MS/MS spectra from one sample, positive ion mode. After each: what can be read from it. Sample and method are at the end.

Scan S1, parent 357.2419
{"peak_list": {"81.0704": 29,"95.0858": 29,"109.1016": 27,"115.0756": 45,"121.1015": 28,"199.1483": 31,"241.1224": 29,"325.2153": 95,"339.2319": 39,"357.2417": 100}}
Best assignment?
The ion is C23H33O3+. tR 11.0 min.
Peaks: 357.2417 C23H33O3+ (precursor) | 339.2319 C23H31O2+ (H2O lost) | 241.1224 C16H17O2+ (C7H16O lost) | 199.1483 C15H19+ (C8H14O3 lost) | 121.1015 C9H13+ | 115.0756 C6H11O2+ | 109.1016 C8H13+ | 95.0858 C7H11+ | 81.0704 C6H9+
Structure candidates for C23H36O5 [M+H-2H2O]+, most likely first: Viprostol, C=CC(O)(CC=CC1C(O)CC(=O)C1CC=CCCCC(=O)OC)CCCC: 0.16 | CCCCCC(C)(C=CC#CC=CC=CC(O)C(O)CCCC(=O)OC)OC: 0.08 | none of these: 0.76

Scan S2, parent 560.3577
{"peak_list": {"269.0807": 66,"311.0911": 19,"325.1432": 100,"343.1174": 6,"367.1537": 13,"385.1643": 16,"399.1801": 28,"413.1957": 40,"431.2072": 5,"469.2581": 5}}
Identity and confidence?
Ion C32H50NO7+, likely [M+NH4]+ of C32H46O7; structure open. Some main peaks are unassigned, so the spectrum may be mixed. tR 11.0 min.

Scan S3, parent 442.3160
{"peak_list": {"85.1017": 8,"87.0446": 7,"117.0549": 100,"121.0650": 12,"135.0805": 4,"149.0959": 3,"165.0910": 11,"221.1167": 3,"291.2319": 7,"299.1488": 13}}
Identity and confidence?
[M+NH4]+ of C24H40O6; a weak lead is CCCCCCCCCc1ccc(OCCOCCOCCOCC(=O)OC)cc1 or something close to it. Likely class: Phenol ethers. tR 10.9 min.
Peaks: 299.1488 C15H23O6+ (C9H21N lost) | 291.2319 C19H31O2+ (C5H13NO4 lost) | 165.0910 C10H13O2+ | 135.0805 C9H11O+ | 121.0650 C8H9O+ | 117.0549 C5H9O3+ | 87.0446 C4H7O2+ | 85.1017 C6H13+
Structure candidates for C24H40O6 [M+NH4]+, most likely first: CCCCCCCCCc1ccc(OCCOCCOCCOCC(=O)OC)cc1: 0.43 | CCCCCCC(C)(C)c1ccc(OCCOCCOCCOCC(=O)OC)cc1 (in silico): 0.04 | none of these: 0.53

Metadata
Source given for the study: environmental samples
MS platform: Q Exactive
Preparation in this study: Seawater solid-phase extraction on PPL cartridges, analysed by untargeted LC-MS/MS on a Q Exactive.
Extract: PPL solid-phase extraction
Material: coastal sea water DOM
Dataset: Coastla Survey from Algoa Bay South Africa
